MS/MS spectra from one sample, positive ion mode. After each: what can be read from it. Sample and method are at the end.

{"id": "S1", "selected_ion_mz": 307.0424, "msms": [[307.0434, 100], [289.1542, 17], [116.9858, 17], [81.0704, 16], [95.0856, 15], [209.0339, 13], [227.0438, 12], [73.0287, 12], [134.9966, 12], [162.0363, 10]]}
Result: Small ions: 95.0856 C7H11+, 81.0704 C6H9+, 73.0287 C3H5O2+. Elutes at 2.0 min.

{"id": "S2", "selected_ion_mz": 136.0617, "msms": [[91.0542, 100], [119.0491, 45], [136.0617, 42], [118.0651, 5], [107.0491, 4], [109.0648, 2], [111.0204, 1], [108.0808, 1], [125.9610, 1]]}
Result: The ion is C5H6N5+. Some main peaks are unassigned, so the spectrum may be mixed. Elutes at 2.0 min.

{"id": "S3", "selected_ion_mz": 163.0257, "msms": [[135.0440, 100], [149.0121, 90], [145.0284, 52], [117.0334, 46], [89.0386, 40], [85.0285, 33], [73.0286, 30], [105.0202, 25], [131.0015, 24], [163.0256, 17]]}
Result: Small ions: 89.0386 C7H5+, 85.0285 C4H5O2+, 73.0286 C3H5O2+. Elutes at 2.0 min.

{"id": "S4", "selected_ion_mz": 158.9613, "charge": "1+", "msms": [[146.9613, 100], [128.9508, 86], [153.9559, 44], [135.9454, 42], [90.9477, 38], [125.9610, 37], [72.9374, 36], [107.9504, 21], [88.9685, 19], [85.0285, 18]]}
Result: Reads as inorganic or metal-containing ion. (p = 0.80). Elutes at 2.1 min.

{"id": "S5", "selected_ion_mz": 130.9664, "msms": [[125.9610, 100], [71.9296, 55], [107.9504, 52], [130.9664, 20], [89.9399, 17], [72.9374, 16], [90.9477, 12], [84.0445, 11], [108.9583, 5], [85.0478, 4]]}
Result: Reads as inorganic or metal-containing ion. (p = 0.80). Elutes at 2.2 min.

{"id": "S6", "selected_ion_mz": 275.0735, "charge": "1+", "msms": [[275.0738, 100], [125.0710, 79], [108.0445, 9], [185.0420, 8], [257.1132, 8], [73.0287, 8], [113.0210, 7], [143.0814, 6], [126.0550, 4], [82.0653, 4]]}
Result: The ion is C9H16NaO8+. A better scan would help confirm this. Elutes at 2.2 min.

{"id": "S7", "selected_ion_mz": 333.1151, "charge": "1+", "msms": [[333.1157, 100, "precursor"], [245.0631, 44, "C8H14NaO7+ (loss of C4H8O2)"], [146.0270, 11], [100.0217, 7], [147.0308, 6], [137.0428, 5], [136.0397, 5], [112.1121, 5], [152.0709, 4], [84.0443, 3]]}
Result: Ion C12H22NaO9+, likely [M+Na]+ of C12H22O9; structure open. A better scan would help confirm this. (p = 0.77). Elutes at 2.3 min.

{"id": "S8", "selected_ion_mz": 293.0795, "charge": "1+", "msms": [[204.0326, 100, "C7H10NO4S+ (loss of C3H7NO2)"], [126.0549, 90, "C6H8NO2+ (loss of C4H9NO4S)"], [86.0060, 35, "C3H4NS+"], [80.0496, 24, "C5H6N+"], [293.0804, 21, "precursor"], [158.0270, 6, "C6H8NO2S+ (loss of C4H9NO4)"], [144.0655, 6, "C6H10NO3+ (loss of C4H7NO3S)"], [98.0602, 3], [186.0219, 2], [158.9741, 2]]}
Result: Ion C10H17N2O6S+, likely [M+H]+ of C10H16N2O6S; structure open. (p = 0.79). Elutes at 2.3 min.
Candidates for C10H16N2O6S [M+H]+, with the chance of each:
  NC(CSC1CC(C(=O)O)NC(C(=O)O)C1)C(=O)O (in silico), p=0.16
  NC(CSC1CC(C(=O)O)NCC1C(=O)O)C(=O)O (in silico), p=0.04
  none of these, p=0.80

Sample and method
Organism: Solanum lycopersicum
MS platform: Q Exactive
Sample metadata: material: Leaves; method: Scherzo column, positive ESI, Q Exactive; extract: methanol-water (1:1)
Project: Tomato Endophyte Positive Mode
MassIVE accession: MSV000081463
